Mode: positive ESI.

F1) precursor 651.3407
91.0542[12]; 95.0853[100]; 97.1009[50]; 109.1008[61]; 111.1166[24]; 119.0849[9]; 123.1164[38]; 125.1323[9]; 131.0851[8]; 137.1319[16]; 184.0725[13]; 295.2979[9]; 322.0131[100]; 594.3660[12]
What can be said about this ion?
By mass alone: 137.1319 C10H17+, 131.0851 C10H11+, 125.1323 C9H17+, 123.1164 C9H15+, 119.0849 C9H11+, 111.1166 C8H15+, 109.1008 C8H13+, 97.1009 C7H13+, 95.0853 C7H11+, 91.0542 C7H7+. No formula scored well. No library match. Retention time: 51.4 min.

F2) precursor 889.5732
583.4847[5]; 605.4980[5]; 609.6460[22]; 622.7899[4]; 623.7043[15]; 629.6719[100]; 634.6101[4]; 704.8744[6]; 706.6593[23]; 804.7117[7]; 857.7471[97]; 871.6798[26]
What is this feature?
Best ion formula, uncertain: C47H86O13P+. A better scan would help confirm this. Much of the strong signal is not assigned to this ion. Retention time: 51.4 min.

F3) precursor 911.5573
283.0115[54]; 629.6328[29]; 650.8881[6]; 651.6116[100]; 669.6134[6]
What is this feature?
Best ion formula, uncertain: C49H84O13P+. A better scan would help confirm this. Retention time: 51.5 min.

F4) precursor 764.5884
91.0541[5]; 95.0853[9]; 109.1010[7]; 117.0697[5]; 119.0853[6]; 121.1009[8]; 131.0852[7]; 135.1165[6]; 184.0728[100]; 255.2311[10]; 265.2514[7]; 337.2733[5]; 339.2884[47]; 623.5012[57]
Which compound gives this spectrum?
By mass alone: 135.1165 C10H15+, 131.0852 C10H11+, 121.1009 C9H13+, 119.0853 C9H11+, 117.0697 C9H9+, 109.1010 C8H13+, 95.0853 C7H11+, 91.0541 C7H7+. No formula scored well. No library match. Retention time: 51.7 min.

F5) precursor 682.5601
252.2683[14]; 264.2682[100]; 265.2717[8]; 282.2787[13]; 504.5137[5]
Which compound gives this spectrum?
Tentatively the lipid HexCer 34:1;O2 (C40H77NO8, [M+H-H2O]+). Estimated probability 0.50. Retention time: 52.1 min.
Peak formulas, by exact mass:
- 252.2683 C17H34N+
- 264.2682 C18H34N+
- 282.2787 C18H36NO+
- 504.5137 C34H66NO+ (C6H10O6 lost)

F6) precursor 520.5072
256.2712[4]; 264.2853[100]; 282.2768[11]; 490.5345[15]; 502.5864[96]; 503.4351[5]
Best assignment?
Best ion formula, uncertain: C34H66NO2+. A better scan would help confirm this. Much of the strong signal is not assigned to this ion. Retention time: 52.2 min.

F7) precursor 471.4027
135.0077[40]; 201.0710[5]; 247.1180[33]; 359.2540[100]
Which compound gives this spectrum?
Best ion formula, uncertain: C28H55O5+. A better scan would help confirm this. Much of the strong signal is not assigned to this ion. Retention time: 52.7 min.

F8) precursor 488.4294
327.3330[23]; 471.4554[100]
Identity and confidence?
Best ion formula, uncertain: C28H58NO5+. A better scan would help confirm this. Much of the strong signal is not assigned to this ion. Retention time: 52.7 min.

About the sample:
Species: Homo sapiens
MS platform: LTQ Orbitrap Velos
Preparation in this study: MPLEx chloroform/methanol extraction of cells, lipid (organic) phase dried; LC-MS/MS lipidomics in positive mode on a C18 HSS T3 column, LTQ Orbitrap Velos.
Sample metadata: method: lipidomics LC-MS/MS, HSST3 column, positive mode; time: 48 h; material: primary lung fibroblasts; treatment: icMERS-CoV infection
Study: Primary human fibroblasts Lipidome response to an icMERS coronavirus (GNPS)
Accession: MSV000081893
